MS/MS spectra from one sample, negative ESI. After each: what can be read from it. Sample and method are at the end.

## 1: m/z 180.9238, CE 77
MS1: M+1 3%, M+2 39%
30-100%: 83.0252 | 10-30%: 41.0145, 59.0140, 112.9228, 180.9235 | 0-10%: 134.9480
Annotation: Not annotated. RT = 273 s

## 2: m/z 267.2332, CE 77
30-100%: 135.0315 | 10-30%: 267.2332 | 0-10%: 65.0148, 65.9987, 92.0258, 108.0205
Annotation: Tentative composition C17H31O2-. Much of the strong signal is not assigned to this ion. The spectrum may be mixed. RT = 270 s

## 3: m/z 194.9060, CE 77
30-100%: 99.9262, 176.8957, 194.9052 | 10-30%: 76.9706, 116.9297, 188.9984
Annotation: Likely inorganic or metal-containing ion. RT = 268 s

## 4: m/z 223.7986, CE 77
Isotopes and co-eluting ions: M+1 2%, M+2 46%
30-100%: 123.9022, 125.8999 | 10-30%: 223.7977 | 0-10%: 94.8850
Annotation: Likely inorganic or metal-containing ion. This scan alone may not settle the call. RT = 268 s

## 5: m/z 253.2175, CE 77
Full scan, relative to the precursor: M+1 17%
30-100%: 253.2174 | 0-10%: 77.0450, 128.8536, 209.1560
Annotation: Likely formula C16H30O2 ([M-H]-, ion C16H29O2-). RT = 266 s

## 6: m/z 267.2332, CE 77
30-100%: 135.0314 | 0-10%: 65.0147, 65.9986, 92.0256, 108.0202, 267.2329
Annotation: Tentative composition C17H31O2-. Much of the strong signal is not assigned to this ion. The spectrum may be mixed. RT = 266 s

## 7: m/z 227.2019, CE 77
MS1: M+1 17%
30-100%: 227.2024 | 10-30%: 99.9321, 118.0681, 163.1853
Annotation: The ion is C14H27O2-. RT = 272 s

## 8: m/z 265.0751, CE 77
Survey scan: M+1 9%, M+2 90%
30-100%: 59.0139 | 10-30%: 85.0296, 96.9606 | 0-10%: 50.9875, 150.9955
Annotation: Likely formula C10H18O6S ([M-H]-, ion C10H17O6S-). This scan alone may not settle the call. RT = 270 s.
Assigned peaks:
59.0139: C2H3O2-
85.0296: C4H5O2-
96.9606: HO4S-

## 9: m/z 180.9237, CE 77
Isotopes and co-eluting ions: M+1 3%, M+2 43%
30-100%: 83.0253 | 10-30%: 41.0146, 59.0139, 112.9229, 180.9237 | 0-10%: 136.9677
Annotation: Not annotated. RT = 269 s

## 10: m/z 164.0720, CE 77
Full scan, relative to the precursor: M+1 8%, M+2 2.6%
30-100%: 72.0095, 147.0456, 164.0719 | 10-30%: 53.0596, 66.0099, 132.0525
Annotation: Tentatively Phenylalanine, NC(Cc1ccccc1)C(=O)O or a related isomer (C9H11NO2, [M-H]-). RT = 271 s.
Assigned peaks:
72.0095: C2H2NO2- loss of C7H8
147.0456: C9H7O2- loss of NH3
164.0719: C9H10NO2- (precursor)
Candidates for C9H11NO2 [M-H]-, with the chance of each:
Phenylalanine, NC(Cc1ccccc1)C(=O)O, p=48%
other, p=52%

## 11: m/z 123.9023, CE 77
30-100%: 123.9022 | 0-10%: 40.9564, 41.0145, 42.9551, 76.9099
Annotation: Likely inorganic or metal-containing ion. RT = 271 s

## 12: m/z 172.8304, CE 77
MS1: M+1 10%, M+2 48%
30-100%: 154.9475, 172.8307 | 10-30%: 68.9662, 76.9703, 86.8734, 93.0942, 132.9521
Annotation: Likely inorganic or metal-containing ion. RT = 264 s

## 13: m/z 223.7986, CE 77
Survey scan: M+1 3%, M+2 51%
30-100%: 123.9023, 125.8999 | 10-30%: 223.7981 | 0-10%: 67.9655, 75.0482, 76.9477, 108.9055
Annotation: Likely inorganic or metal-containing ion. This scan alone may not settle the call. RT = 272 s

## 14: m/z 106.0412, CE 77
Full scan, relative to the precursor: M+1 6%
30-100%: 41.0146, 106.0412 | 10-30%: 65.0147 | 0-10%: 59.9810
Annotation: Likely formula C5H5N3 ([M-H]-, ion C5H4N3-). RT = 273 s.
Assigned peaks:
65.0147: C3HN2- loss of C2H3N
106.0412: C5H4N3- (precursor)
Candidates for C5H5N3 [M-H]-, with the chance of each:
2-ethanimidoylpropanedinitrile, CC(=N)C(C#N)C#N, p=14%
other, p=86%

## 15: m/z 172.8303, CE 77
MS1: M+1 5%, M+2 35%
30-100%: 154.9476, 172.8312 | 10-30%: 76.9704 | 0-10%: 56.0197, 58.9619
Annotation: Likely inorganic or metal-containing ion. RT = 272 s

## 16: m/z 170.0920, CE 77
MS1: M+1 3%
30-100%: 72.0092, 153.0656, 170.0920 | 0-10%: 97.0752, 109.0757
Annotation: Precursor loses NH3 to 153.0656. RT = 270 s

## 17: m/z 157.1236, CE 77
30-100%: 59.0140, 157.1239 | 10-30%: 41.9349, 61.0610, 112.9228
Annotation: Likely formula C9H18O2 ([M-H]-, ion C9H17O2-). The spectrum may be mixed. RT = 272 s.
Assigned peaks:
59.0140: C2H3O2- loss of C7H14
157.1239: C9H17O2- (precursor)
Candidates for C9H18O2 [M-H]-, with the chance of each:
Heptyl acetate, CCCCCCCOC(C)=O, p=28%
other, p=72%

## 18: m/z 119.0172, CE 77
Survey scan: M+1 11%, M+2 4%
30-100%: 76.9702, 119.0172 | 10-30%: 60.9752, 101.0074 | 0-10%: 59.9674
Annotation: Tentative composition C4H7O2S-. Class: Sulfonyls. RT = 273 s.
Assigned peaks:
60.9752: CHOS- loss of C3H6O
76.9702: CHO2S- loss of C3H6
101.0074: C4H5OS- loss of H2O
119.0172: C4H7O2S- (precursor)

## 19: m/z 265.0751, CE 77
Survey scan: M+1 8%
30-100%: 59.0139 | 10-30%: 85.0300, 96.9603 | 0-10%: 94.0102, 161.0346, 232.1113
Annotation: Likely formula C10H18O6S ([M-H]-, ion C10H17O6S-). This scan alone may not settle the call. RT = 266 s.
Assigned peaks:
59.0139: C2H3O2-
85.0300: C4H5O2-
96.9603: HO4S-

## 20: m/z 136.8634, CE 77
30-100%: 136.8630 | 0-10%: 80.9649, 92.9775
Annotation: Likely inorganic or metal-containing ion. This scan alone may not settle the call. The spectrum may be mixed. RT = 266 s

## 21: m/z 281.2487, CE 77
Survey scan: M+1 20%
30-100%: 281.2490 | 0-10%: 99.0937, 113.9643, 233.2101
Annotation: The ion is C18H33O2-. RT = 269 s

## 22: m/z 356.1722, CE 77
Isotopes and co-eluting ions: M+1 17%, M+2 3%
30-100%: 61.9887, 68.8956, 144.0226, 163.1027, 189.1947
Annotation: Tentative composition C17H26NO7-. This scan alone may not settle the call. Much of the strong signal is not assigned to this ion. RT = 266 s

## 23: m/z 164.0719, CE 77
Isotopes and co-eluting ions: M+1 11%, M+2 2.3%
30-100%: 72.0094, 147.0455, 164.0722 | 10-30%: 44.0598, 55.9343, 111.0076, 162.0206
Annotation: [M-H]- of C9H11NO2; best candidate, uncertain: Phenylalanine, NC(Cc1ccccc1)C(=O)O. RT = 267 s.
Assigned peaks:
72.0094: C2H2NO2- loss of C7H8
147.0455: C9H7O2- loss of NH3
164.0722: C9H10NO2- (precursor)
Candidates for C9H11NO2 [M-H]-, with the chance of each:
Phenylalanine, NC(Cc1ccccc1)C(=O)O, p=61%
other, p=39%

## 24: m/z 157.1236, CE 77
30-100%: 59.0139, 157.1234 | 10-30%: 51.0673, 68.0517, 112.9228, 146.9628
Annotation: Likely formula C9H18O2 ([M-H]-, ion C9H17O2-). The spectrum may be mixed. RT = 269 s.
Assigned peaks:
59.0139: C2H3O2- loss of C7H14
157.1234: C9H17O2- (precursor)
Candidates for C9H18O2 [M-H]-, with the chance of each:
Heptyl acetate, CCCCCCCOC(C)=O, p=28%
other, p=72%

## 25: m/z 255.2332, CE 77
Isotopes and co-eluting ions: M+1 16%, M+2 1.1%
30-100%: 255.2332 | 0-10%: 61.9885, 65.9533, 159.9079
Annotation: The ion is C16H31O2-. RT = 265 s

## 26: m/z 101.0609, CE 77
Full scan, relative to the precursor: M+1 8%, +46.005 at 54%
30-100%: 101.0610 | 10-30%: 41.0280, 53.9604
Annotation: Tentative composition C5H9O2-. This scan alone may not settle the call. RT = 264 s

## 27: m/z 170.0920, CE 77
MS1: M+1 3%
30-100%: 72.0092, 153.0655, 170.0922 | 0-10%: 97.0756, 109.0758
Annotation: Precursor loses NH3 to 153.0655. RT = 267 s

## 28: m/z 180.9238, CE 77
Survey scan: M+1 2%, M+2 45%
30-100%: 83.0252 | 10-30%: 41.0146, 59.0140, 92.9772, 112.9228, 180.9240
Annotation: No confident match or formula. RT = 266 s

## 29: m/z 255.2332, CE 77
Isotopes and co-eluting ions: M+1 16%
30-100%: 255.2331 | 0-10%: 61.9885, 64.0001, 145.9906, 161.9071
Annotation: The ion is C16H31O2-. RT = 272 s

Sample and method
Sample origin: Escherichia coli
Mass spectrometer: Thermo Orbitrap Exploris 240
Preparation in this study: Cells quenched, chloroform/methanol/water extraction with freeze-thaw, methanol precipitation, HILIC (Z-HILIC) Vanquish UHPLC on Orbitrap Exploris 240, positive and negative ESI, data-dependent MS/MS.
Material: bacterial cell pellet
Dose: 4x MIC
Time: 2 h
Strain: clinical isolate
Project: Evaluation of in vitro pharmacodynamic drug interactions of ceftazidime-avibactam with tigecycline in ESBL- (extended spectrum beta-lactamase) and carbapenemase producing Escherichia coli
